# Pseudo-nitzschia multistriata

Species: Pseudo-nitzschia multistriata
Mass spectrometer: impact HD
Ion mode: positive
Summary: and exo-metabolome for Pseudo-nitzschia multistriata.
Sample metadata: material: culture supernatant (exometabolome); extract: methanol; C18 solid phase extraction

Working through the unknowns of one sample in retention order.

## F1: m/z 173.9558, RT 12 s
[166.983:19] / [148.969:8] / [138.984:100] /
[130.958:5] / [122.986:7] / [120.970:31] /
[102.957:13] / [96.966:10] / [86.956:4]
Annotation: Reads as inorganic or metal-containing ion. Estimated probability 0.80.

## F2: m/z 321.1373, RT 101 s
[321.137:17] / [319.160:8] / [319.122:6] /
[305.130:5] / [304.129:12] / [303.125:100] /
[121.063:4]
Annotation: Tentative composition C15H18FN4O3+. A better scan would help confirm this. Estimated probability 0.59.
Peaks:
- 303.125: C15H16FN4O2+ (loss of H2O)
- 321.137: precursor
Possible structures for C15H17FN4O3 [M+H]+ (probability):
- enoxacin, CCn1cc(C(=O)O)c(=O)c2cc(F)c(N3CCNCC3)nc21: 12%
- not listed: 88%

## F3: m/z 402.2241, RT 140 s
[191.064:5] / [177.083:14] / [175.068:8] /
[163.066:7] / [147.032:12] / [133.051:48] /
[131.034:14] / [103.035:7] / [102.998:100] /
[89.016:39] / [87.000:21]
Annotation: By mass alone: 131.034 C5H7O4+. Formula: undetermined. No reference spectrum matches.

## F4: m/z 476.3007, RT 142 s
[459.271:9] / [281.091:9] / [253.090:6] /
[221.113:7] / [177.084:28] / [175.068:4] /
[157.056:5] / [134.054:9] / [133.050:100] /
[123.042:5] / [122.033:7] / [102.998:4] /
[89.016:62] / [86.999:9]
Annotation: Tentative composition C27H42NO6+. A better scan would help confirm this. Estimated probability 0.66.

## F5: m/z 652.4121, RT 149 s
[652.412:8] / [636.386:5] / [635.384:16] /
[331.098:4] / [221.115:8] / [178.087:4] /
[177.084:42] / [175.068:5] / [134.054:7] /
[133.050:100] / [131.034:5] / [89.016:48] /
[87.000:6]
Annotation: Precursor loses NH3 to 635.384. By mass alone: 131.034 C5H7O4+. Formula: undetermined. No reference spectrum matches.

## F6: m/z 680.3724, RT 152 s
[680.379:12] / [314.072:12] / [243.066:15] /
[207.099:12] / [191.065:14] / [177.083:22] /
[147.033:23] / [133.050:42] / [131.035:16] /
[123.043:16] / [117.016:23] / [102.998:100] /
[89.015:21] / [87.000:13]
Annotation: Formula: undetermined. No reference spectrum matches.

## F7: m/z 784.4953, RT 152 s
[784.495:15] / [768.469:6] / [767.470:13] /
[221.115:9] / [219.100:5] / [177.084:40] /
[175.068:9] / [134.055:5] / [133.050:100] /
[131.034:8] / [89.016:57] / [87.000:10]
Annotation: By mass alone: 131.034 C5H7O4+. Formula: undetermined. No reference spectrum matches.

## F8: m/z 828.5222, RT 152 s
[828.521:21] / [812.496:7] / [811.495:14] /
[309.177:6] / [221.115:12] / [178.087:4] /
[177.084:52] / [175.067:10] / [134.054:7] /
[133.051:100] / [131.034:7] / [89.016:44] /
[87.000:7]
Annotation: Precursor loses NH3 to 811.495. By mass alone: 131.034 C5H7O4+. Formula: undetermined. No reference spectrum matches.
